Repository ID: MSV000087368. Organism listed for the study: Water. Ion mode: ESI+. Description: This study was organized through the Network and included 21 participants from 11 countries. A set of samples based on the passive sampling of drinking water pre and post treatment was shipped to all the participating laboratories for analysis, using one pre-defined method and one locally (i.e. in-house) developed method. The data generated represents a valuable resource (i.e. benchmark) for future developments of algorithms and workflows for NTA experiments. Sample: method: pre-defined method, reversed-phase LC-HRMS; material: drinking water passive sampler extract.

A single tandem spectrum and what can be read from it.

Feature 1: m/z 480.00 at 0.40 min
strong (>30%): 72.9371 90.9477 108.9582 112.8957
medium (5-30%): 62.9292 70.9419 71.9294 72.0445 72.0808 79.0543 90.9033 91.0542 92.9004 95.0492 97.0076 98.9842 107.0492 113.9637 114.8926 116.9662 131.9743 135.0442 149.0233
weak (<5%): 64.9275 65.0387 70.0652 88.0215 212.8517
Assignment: Likely inorganic or metal-containing ion. (p = 0.80)
